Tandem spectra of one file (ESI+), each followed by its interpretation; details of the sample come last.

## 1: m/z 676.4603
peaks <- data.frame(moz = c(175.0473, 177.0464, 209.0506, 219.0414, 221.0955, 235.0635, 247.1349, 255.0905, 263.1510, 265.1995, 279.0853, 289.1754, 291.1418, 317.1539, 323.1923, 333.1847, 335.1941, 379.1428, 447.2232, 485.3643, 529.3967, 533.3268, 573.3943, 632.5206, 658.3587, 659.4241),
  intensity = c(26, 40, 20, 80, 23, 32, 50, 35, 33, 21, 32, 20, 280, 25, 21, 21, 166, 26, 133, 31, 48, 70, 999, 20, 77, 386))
Tentatively CCCCCCCCCc1ccc(OCCOCCOCCOCCOCCOCCOCCOCCOCCOCC=O)cc1 or a related isomer (C35H62O11, [M+NH4]+). This scan alone may not settle the call. Retention 15.9 min.
Peak formulas, by exact mass: m/z 291.1418 C13H23O7+; m/z 573.3943 C31H57O9+
Structure candidates for C35H62O11 [M+NH4]+, most likely first: CCCCCCCCCc1ccc(OCCOCCOCCOCCOCCOCCOCCOCCOCCC(=O)OC)cc1, p=30%; CCCCCCCCCc1ccc(OCCOCCOCCOCCOCCOCCOCCOCCOCCOC(C)=O)cc1, p=15%; CCCCCCCCCc1ccc(OCCOCCOCCOCCOCCOCCOCCOCCOCCOCC=O)cc1, p=4%; other, p=51%

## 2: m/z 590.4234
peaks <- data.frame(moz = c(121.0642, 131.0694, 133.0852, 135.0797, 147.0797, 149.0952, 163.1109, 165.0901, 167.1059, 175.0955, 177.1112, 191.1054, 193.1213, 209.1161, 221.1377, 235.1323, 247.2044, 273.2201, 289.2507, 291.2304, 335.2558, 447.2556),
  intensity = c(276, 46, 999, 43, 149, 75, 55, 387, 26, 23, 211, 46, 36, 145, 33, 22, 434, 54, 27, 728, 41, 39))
Tentatively CCCCCCCCCc1ccc(OCCOCCOCCOCCOCCOCCOCCOCCO)cc1 or a related isomer (C31H56O9, [M+NH4]+). Retention 15.7 min.
Peak formulas, by exact mass: m/z 121.0642 C8H9O+; m/z 131.0694 C6H11O3+; m/z 135.0797 C9H11O+; m/z 147.0797 C10H11O+; m/z 149.0952 C10H13O+; m/z 163.1109 C11H15O+; m/z 165.0901 C10H13O2+; m/z 191.1054 C12H15O2+; m/z 209.1161 C12H17O3+; m/z 247.2044 C17H27O+; m/z 273.2201 C19H29O+; m/z 291.2304 C19H31O2+
Structure candidates for C31H56O9 [M+NH4]+, most likely first: CCCCCCCCCc1ccc(OCCOCCOCCOCCOCCOCCOCCOCCO)cc1, p=26%; CCCCCCC(C)(C)c1ccc(OCCOCCOCCOCCOCCOCCOCCOCCO)cc1, p=6%; CCC(C)CCC(CC)c1ccc(OCCOCCOCCOCCOCCOCCOCCOCCO)cc1, p=4%; CCCCC(CCCC)c1ccc(OCCOCCOCCOCCOCCOCCOCCOCCO)cc1, p=4%; CCCCCC(C)(CC)c1ccc(OCCOCCOCCOCCOCCOCCOCCOCCO)cc1, p=3%; other, p=57%

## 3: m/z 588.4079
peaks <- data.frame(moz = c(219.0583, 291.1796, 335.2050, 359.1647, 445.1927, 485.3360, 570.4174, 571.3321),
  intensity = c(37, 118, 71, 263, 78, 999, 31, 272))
Best ion formula, uncertain: C31H58NO9+. This scan alone may not settle the call. Retention 16.4 min.

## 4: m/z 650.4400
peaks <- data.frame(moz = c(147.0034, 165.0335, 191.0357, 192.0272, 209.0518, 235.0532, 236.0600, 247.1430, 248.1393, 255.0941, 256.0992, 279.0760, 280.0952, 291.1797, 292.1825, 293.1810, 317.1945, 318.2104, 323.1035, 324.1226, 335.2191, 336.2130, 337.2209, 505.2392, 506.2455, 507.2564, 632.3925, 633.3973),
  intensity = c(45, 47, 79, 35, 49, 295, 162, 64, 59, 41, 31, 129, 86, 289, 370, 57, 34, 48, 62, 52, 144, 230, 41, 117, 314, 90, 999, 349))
Best ion formula, uncertain: C40H60NO6+. This scan alone may not settle the call. Retention 16.1 min.

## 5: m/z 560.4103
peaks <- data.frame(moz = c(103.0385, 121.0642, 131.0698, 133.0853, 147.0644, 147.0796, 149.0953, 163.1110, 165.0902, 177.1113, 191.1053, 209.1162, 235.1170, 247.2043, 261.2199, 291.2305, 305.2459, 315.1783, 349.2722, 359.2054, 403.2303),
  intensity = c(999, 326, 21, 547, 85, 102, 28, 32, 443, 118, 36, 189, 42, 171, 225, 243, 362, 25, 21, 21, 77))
Best ion formula, uncertain: C30H58NO8+. Retention 16.4 min.
Peak formulas, by exact mass: m/z 103.0385 C4H7O3+; m/z 121.0642 C8H9O+; m/z 147.0644 C6H11O4+; m/z 147.0796 C10H11O+; m/z 165.0902 C10H13O2+; m/z 209.1162 C12H17O3+; m/z 235.1170 C10H19O6+; m/z 247.2043 C17H27O+; m/z 261.2199 C18H29O+; m/z 291.2305 C19H31O2+; m/z 305.2459 C20H33O2+; m/z 403.2303 C20H35O8+
Structure candidates for C30H54O8 [M+NH4]+, most likely first: CCCCCCCCCCc1ccc(OCCOCCOCCOCCOCCOCCOCCO)cc1 (in silico), p=7%; CCCCCCCC(C)(C)c1ccc(OCCOCCOCCOCCOCCOCCOCCO)cc1 (in silico), p=3%; other, p=90%

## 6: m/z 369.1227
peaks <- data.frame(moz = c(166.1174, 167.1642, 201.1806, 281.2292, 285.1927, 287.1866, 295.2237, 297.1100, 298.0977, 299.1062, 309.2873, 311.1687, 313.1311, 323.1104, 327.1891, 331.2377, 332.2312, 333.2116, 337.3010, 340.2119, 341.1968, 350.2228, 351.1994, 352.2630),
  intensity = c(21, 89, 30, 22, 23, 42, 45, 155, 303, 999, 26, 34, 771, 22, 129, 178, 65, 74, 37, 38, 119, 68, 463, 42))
Best ion formula, uncertain: C21H22O4P+. This scan alone may not settle the call. Retention 15.7 min.

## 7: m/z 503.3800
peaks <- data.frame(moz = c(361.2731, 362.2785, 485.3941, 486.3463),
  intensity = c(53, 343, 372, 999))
Best ion formula, uncertain: C30H51N2O4+. This scan alone may not settle the call. Retention 15.5 min.

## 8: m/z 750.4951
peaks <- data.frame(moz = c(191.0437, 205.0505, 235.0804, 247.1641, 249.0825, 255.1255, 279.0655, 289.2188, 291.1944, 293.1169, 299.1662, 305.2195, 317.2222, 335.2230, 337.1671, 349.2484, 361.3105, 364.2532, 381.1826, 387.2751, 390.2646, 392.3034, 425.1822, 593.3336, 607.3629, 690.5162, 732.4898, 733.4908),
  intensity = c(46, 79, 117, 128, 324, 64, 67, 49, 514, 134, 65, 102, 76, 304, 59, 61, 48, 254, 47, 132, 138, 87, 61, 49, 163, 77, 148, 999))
Composition C38H72NO13+; not identified further. This scan alone may not settle the call. Retention 16.3 min.
Peak formulas, by exact mass: m/z 235.0804 C9H15O7+; m/z 291.1944 C18H27O3+; m/z 293.1169 C19H17O3+; m/z 335.2230 C23H29NO+•; m/z 381.1826 C27H25O2+; m/z 387.2751 C24H37NO3+•; m/z 733.4908 C38H71NO12+•

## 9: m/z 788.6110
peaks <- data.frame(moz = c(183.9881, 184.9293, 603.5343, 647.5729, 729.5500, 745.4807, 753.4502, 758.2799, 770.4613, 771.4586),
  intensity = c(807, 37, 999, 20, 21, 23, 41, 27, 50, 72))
Best ion formula, uncertain: C44H87NO8P+. This scan alone may not settle the call. Retention 16.6 min.

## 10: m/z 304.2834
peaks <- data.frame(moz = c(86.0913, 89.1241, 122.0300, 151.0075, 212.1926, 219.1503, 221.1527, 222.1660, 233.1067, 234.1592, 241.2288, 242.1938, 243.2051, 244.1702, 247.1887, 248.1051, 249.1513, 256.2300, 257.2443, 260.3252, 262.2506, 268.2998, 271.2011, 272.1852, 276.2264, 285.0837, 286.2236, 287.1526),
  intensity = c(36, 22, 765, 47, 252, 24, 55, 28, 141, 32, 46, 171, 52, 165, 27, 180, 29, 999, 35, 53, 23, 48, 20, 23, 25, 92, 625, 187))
Best ion formula, uncertain: C17H38NO3+. This scan alone may not settle the call. Some main peaks are unassigned, so the spectrum may be mixed. Retention 15.9 min.

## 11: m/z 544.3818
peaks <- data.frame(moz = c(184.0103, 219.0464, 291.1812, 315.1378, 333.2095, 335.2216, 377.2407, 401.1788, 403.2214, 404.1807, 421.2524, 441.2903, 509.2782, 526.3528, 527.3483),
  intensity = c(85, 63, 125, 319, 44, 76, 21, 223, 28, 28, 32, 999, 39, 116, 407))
Best ion formula, uncertain: C29H54NO8+. This scan alone may not settle the call. Retention 16.8 min.

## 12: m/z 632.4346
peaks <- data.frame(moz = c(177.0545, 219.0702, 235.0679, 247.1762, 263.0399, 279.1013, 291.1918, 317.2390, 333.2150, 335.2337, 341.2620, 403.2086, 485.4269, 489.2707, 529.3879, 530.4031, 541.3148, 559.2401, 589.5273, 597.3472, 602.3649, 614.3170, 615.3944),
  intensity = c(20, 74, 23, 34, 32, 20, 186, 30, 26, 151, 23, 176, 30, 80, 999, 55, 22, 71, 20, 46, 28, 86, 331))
Best ion formula, uncertain: C33H62NO10+. This scan alone may not settle the call. Some main peaks are unassigned, so the spectrum may be mixed. Retention 16.1 min.

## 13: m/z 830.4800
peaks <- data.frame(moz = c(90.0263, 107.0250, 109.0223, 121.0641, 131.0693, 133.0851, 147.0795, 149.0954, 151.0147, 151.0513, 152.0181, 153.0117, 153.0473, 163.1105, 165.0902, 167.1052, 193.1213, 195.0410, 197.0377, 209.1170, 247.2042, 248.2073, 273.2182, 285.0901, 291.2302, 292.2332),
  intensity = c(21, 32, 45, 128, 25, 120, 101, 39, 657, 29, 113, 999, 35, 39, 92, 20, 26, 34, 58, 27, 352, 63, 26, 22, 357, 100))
Fragments with one fitting formula: 133.0851 C6H13O3+, 121.0641 C8H9O+. Retention 16.0 min.

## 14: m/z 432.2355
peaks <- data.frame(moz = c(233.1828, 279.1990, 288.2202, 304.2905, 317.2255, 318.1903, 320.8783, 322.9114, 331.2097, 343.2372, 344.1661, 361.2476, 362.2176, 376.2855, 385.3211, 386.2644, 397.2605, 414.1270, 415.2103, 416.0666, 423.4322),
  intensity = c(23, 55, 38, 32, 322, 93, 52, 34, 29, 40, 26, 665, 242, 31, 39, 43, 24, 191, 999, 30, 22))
Best ion formula, uncertain: C24H34NO6+. Retention 15.9 min.

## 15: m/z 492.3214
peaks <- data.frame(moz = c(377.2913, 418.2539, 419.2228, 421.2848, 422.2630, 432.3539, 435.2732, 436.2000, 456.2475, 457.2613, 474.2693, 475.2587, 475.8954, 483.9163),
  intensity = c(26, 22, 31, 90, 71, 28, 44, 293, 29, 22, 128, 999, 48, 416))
Best ion formula, uncertain: C28H47NO4P+. This ion alone may not settle the call. Some main peaks are unassigned, so the spectrum may be mixed. Retention 16.5 min.

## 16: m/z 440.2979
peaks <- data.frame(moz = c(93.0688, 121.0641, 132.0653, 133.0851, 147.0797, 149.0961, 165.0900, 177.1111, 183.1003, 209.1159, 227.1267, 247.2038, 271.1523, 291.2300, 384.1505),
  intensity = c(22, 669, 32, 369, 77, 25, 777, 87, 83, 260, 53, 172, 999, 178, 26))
Candidate ion formulas, none certain: C24H42NO6+ (88% of fragment height). If C24H42NO6+: fragments: 291.2300 C19H31O2+, 271.1523 C14H23O5+, 247.2038 C17H27O+, 227.1267 C12H19O4+, 209.1159 C12H17O3+, 183.1003 C10H15O3+, 165.0900 C10H13O2+, 147.0797 C10H11O+, 121.0641 C8H9O+. Retention 15.7 min.

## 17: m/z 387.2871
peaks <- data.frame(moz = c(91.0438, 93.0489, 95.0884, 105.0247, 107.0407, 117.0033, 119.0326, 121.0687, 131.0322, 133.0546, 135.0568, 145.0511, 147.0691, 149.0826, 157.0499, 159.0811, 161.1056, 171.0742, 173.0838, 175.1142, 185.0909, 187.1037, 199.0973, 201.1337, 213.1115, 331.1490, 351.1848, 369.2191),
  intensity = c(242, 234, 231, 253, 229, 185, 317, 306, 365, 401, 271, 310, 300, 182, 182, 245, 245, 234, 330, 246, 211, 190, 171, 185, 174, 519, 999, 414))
Composition C25H39O3+; not identified further. This scan alone may not settle the call. Some main peaks are unassigned, so the spectrum may be mixed. Retention 16.3 min.

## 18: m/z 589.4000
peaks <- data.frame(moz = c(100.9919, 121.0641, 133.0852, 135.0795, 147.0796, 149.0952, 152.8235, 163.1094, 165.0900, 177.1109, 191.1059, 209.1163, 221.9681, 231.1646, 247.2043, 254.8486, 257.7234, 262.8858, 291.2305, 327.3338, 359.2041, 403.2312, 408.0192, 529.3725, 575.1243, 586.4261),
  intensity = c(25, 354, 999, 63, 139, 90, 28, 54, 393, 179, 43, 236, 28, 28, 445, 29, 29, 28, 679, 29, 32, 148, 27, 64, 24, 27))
Ion C30H57N2O9+, likely [M+NH4]+ of C30H53NO9; structure open. Retention 15.7 min.
Peak formulas, by exact mass: m/z 121.0641 C8H9O+; m/z 133.0852 C6H13O3+; m/z 135.0795 C9H11O+; m/z 147.0796 C10H11O+; m/z 149.0952 C10H13O+; m/z 165.0900 C10H13O2+; m/z 177.1109 C8H17O4+; m/z 191.1059 C12H15O2+; m/z 209.1163 C12H17O3+; m/z 247.2043 C17H27O+; m/z 291.2305 C19H31O2+; m/z 403.2312 C20H35O8+; m/z 529.3725 C29H53O8+ (loss of CH4N2O)
Structure candidates for C30H53NO9 [M+NH4]+, most likely first: CCCCCCCCCc1ccc(OCCOCCOCCOCCOCCOCCOCCOC(N)=O)cc1 (in silico), p=11%; other, p=89%

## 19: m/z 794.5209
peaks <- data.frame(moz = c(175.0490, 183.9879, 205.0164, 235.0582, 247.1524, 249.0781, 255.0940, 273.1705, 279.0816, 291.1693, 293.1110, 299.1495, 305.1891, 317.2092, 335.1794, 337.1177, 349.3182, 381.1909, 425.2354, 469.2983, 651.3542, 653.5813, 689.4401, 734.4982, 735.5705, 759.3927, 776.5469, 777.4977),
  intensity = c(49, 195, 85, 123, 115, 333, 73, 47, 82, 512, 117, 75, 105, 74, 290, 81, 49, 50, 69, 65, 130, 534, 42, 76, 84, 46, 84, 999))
Composition C40H76NO14+; not identified further. This scan alone may not settle the call. Retention 16.1 min.
Peak formulas, by exact mass: m/z 235.0582 C12H11O5+; m/z 247.1524 C12H23O5+; m/z 249.0781 C16H11NO2+•; m/z 305.1891 C22H25O+; m/z 317.2092 C20H29O3+; m/z 425.2354 C19H37O10+; m/z 469.2983 C22H45O10+; m/z 651.3542 C31H55O14+; m/z 734.4982 C38H72NO12+ (loss of C2H4O2); m/z 777.4977 C40H73O14+ (loss of NH3)

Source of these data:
Sample origin: Homo sapiens
Instrument: LTQ Orbitrap Velos
Preparation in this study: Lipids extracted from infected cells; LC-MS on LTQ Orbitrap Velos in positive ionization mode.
Strain: 2B4
Dose: MOI 5
Method: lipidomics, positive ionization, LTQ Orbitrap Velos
Treatment: icSARS-CoV infection
Material: cells
Time: 48 h post-infection
Study: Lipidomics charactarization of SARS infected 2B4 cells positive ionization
